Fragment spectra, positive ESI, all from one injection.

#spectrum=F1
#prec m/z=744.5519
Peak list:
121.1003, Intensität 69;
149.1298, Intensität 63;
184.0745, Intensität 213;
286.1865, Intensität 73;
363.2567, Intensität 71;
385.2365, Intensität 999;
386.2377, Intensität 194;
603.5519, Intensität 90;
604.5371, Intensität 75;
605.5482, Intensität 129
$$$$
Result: Best ion formula, uncertain: C41H79NO8P+. Elutes at 556 s.
Annotated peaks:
  121.1003 C9H13+
  605.5482 C39H73O4+

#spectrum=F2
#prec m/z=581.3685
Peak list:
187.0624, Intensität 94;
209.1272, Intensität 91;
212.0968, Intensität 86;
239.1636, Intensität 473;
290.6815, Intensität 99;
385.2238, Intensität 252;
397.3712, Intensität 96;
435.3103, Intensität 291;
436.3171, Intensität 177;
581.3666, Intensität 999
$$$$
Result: Losses from the precursor: C6H10O4 to 435.3103. No confident formula. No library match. Elutes at 512 s.

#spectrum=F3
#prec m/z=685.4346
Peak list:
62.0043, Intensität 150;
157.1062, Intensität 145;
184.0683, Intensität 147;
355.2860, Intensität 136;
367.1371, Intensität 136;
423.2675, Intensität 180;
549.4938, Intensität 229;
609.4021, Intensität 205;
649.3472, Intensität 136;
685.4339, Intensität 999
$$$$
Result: Best ion formula, uncertain: C42H63NaO4P+. Another ion of the same compound would help confirm this. Elutes at 567 s.

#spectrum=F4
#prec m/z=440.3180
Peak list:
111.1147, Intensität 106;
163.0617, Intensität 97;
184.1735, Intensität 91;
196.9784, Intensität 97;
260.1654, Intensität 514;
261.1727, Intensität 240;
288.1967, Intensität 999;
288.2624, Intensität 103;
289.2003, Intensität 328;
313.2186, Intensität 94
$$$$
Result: Best ion formula, uncertain: C28H42NO3+. Confidence 0.66. Elutes at 590 s.
Annotated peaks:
  260.1654 C16H22NO2+
  288.1967 C18H26NO2+
  313.2186 C21H29O2+

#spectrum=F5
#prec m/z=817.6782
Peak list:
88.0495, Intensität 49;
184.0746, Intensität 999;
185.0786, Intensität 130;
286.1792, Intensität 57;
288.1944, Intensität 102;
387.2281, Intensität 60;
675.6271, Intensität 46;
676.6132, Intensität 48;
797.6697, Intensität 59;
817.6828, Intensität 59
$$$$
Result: Best ion formula, uncertain: C46H94N2O7P+. Confidence 0.74. Elutes at 585 s.
Annotated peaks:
  288.1944 C18H26NO2+
  817.6828 C46H94N2O7P+ (precursor)

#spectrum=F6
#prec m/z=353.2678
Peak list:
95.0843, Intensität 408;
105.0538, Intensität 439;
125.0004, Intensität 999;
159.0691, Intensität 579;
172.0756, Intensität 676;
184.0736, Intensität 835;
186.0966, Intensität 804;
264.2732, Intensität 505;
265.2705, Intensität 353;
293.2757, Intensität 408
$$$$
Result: Small ions: 105.0538 C4H9O3+. No confident formula. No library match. Elutes at 496 s.

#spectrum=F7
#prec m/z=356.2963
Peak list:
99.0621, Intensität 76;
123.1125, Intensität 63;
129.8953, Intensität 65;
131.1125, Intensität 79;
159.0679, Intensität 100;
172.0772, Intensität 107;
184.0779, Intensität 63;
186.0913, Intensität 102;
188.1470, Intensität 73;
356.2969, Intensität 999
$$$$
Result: Best ion formula, uncertain: C24H38NO+. A better scan would help confirm this. Elutes at 528 s.

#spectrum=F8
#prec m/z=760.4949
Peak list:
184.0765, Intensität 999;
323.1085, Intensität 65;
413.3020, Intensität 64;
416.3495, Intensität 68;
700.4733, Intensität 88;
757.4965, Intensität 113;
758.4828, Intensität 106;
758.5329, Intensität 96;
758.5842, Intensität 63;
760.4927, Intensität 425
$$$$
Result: Best ion formula, uncertain: C43H71NO8P+. Confidence 0.53. Elutes at 577 s.
Annotated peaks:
  184.0765 C12H10NO+
  323.1085 C23H15O2+
  700.4733 C41H67NO6P+ loss of C2H4O2
  760.4927 C43H71NO8P+ (precursor)

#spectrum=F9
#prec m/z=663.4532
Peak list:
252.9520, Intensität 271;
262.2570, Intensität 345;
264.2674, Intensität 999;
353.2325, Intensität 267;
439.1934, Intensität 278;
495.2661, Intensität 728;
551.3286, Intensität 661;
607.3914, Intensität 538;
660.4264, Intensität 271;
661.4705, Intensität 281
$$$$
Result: Ion formula C42H64O4P+; adduct and structure open. A better scan would help confirm this. Much of the strong signal is not assigned to this ion. Elutes at 569 s.

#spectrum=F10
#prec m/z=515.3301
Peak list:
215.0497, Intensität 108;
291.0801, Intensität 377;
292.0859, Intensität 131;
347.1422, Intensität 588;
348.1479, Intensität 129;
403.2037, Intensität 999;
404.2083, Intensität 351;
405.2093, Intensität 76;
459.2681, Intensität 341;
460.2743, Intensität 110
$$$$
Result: C31H48O4P+; most likely C31H47O4P as [M+H]+. No structure assigned. Confidence 0.86. Elutes at 573 s.
Possible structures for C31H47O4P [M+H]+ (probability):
  6% CC(=O)CP(=O)(Oc1ccc(C(C)(C)C)cc1C(C)(C)C)Oc1ccc(C(C)(C)C)cc1C(C)(C)C (in silico)
  6% CC(C)(C)c1cc2c(c(C(C)(C)C)c1)OP(=O)(O)Oc1c(cc(C(C)(C)C)cc1C(C)(C)C)CCC2
  88% not listed
Annotated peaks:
  291.0801 C15H16O4P+
  347.1422 C19H24O4P+
  403.2037 C23H32O4P+
  459.2681 C27H40O4P+ loss of C4H8

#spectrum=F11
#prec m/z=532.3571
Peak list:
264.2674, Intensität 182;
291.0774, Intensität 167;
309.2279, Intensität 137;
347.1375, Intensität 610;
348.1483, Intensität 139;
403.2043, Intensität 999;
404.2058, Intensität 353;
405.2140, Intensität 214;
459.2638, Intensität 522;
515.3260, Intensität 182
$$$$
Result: Best ion formula, uncertain: C33H46N3O3+. A better scan would help confirm this. Confidence 0.79. Elutes at 575 s.
Annotated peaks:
  264.2674 C18H34N+
  291.0774 C17H11N2O3+
  347.1375 C21H19N2O3+
  403.2043 C25H27N2O3+
  405.2140 C25H29N2O3+
  459.2638 C29H35N2O3+ loss of C4H11N
  515.3260 C33H43N2O3+ loss of NH3

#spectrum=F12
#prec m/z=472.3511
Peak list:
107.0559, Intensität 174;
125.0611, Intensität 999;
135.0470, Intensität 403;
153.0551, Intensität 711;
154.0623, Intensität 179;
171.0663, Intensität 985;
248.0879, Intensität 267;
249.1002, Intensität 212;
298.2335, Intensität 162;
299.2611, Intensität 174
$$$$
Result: Small ions: 125.0611 C7H9O2+. No confident formula. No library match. Elutes at 583 s.

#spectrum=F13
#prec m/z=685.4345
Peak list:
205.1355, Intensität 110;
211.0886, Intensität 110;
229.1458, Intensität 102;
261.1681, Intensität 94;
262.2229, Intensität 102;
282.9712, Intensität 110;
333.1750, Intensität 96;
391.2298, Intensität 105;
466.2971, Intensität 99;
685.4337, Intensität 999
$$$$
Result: Best ion formula, uncertain: C42H63NaO4P+. Another ion of the same compound would help confirm this. Elutes at 516 s.

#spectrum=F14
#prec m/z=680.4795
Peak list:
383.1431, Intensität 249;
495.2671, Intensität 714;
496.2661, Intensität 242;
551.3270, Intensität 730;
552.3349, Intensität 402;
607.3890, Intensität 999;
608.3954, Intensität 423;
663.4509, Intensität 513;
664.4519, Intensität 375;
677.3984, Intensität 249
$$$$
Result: Best ion formula, uncertain: C42H67NO4P+. Class: Organic phosphoric acids and derivatives. Confidence 0.63. Elutes at 535 s.
Annotated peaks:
  383.1431 C22H24O4P+
  495.2671 C30H40O4P+
  551.3270 C34H48O4P+
  607.3890 C38H56O4P+ loss of C4H11N
  663.4509 C42H64O4P+ loss of NH3
  664.4519 C41H63NO4P+ loss of CH4

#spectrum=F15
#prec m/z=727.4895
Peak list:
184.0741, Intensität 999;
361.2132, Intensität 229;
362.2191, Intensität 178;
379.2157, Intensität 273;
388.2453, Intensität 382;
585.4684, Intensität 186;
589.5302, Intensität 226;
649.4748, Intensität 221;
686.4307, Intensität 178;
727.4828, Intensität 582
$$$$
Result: No confident formula. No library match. Elutes at 584 s.

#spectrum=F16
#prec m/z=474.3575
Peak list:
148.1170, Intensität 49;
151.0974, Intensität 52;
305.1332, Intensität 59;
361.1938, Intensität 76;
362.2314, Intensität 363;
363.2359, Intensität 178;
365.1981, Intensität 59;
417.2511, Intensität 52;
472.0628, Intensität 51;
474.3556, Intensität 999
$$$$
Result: Best ion formula, uncertain: C29H48NO4+. Elutes at 586 s.

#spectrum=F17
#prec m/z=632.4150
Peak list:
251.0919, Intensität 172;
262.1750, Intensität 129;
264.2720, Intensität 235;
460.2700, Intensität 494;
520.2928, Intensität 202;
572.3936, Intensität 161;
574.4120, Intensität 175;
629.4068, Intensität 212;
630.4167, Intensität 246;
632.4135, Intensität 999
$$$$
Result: Losses from the precursor: C2H4O2 to 572.3936. No confident formula. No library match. Elutes at 535 s.

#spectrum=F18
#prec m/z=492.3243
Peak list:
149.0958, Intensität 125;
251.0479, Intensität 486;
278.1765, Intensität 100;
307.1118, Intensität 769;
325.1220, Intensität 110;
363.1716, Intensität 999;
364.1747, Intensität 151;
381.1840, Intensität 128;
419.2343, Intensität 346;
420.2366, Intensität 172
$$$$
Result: Best ion formula, uncertain: C28H47NO4P+. Another ion of the same compound would help confirm this. Confidence 0.83. Elutes at 493 s.
Annotated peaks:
  149.0958 C10H13O+
  307.1118 C16H20O4P+
  363.1716 C20H28O4P+
  419.2343 C24H36O4P+ loss of C4H11N

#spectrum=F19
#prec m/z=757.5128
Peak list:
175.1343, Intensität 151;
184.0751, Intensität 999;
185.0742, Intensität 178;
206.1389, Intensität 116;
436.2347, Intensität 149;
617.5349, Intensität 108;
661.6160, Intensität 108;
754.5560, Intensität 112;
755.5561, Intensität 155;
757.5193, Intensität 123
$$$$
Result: Tentatively the lipid LPS 34:5 (C40H70NO9P, [M+NH4]+). Confidence 0.57. Elutes at 583 s.
Annotated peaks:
  175.1343 C9H19O3+
  184.0751 C12H10NO+
  206.1389 C9H20NO4+
  757.5193 C40H74N2O9P+ (precursor)

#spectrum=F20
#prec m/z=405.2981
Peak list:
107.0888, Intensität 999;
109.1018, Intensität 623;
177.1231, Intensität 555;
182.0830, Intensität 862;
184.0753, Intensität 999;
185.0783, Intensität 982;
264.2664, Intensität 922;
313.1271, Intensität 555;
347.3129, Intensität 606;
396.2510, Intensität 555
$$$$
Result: Small ions: 109.1018 C8H13+. No confident formula. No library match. Elutes at 524 s.

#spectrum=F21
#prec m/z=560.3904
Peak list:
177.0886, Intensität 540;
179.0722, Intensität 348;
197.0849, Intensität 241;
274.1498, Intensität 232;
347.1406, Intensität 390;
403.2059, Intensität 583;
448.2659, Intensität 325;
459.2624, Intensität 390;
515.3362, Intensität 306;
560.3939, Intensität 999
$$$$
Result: Best ion formula, uncertain: C31H55NNaO6+. A better scan would help confirm this. Confidence 0.69. Elutes at 575 s.
Annotated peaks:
  177.0886 C9H14NaO2+
  403.2059 C21H32NaO6+
  448.2659 C23H39NNaO6+
  515.3362 C29H48NaO6+ loss of C2H7N
  560.3939 C31H55NNaO6+ (precursor)

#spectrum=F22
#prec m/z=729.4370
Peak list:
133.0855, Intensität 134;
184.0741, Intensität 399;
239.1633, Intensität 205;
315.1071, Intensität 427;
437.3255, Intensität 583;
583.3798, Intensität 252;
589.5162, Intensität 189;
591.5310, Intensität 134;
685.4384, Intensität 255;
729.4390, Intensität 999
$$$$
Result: Losses from the precursor: C6H10O4 to 583.3798. No confident formula. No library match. Elutes at 495 s.

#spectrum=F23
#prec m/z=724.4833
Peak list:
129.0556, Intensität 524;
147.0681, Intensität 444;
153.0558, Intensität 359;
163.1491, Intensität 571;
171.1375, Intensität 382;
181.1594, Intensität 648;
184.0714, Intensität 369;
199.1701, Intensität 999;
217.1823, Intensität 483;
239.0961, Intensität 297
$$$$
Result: Small ions: 163.1491 C12H19+. No confident formula. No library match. Elutes at 496 s.

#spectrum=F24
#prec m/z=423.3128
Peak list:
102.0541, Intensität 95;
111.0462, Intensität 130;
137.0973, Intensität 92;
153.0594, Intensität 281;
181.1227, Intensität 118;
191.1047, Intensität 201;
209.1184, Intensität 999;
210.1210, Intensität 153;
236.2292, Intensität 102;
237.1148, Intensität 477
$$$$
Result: Best ion formula, uncertain: C25H43O5+. A better scan would help confirm this. Much of the strong signal is not assigned to this ion. Elutes at 538 s.

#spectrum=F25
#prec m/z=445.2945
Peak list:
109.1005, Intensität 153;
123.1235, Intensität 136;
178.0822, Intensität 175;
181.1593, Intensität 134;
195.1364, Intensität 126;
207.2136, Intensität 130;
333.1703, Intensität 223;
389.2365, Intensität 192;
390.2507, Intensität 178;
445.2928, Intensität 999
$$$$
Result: Best ion formula, uncertain: C25H42NaO5+. Another ion of the same compound would help confirm this. Elutes at 538 s.

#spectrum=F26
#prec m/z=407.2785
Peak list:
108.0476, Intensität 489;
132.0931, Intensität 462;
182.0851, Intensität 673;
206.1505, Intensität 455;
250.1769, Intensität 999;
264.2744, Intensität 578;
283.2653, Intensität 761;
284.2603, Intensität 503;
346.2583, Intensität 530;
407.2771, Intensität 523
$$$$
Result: Candidate ion formulas, none certain: C19H39N2O7+ (58% of fragment height). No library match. Elutes at 538 s.

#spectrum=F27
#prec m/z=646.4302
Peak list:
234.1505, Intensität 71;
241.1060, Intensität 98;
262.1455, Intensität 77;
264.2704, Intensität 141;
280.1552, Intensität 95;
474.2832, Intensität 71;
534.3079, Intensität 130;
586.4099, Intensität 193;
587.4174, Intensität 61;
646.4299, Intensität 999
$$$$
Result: Losses from the precursor: C2H4O2 to 586.4099. Candidate ion formulas, none certain: C37H60NO8+ (81% of fragment height). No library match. Elutes at 576 s.

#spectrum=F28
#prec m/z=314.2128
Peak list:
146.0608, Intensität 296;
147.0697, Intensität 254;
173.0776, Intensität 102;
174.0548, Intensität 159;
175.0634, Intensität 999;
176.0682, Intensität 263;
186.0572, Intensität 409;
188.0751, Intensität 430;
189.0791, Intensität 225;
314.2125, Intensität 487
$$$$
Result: C20H28NO2+; most likely C20H27NO2 as [M+H]+. No structure assigned. Confidence 0.77. Elutes at 516 s.
Possible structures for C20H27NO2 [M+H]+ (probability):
  15% 1-hydroxy-2-[(Z)-undec-4-enyl]quinolin-4-one, CCCCCCC=CCCCc1cc(=O)c2ccccc2n1O
  85% not listed
Annotated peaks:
  146.0608 C9H8NO+
  174.0548 C10H8NO2+
  314.2125 C20H28NO2+ (precursor)

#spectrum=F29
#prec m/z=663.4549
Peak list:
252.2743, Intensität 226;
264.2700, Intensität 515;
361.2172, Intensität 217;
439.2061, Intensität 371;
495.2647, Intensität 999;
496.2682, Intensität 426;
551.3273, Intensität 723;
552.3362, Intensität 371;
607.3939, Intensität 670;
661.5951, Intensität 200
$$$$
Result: Tentatively Tris(2,4-di-tert-butylphenyl)phosphate, CC(C)(C)c1ccc(OP(=O)(Oc2ccc(C(C)(C)C)cc2C(C)(C)C)Oc2ccc(C(C)(C)C)cc2C(C)(C)C)c(C(C)(C)C)c1 or a related isomer (C42H63O4P, [M+H]+). Elutes at 538 s.

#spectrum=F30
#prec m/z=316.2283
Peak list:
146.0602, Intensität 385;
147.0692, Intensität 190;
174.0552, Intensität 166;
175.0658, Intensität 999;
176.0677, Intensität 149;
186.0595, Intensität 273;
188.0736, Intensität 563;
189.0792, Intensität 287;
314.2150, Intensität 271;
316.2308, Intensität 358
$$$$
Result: Ion formula C20H30NO2+; adduct and structure open. Much of the strong signal is not assigned to this ion. Elutes at 561 s.

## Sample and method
Study organism: Homo sapiens
Acquired on: maXis
Preparation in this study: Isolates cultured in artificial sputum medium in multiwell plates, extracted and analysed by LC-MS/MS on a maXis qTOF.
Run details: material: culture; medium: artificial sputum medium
Data set: CF Strains ASM Media
Tags: Cystic Fibrosis, isolates, pathogen
MassIVE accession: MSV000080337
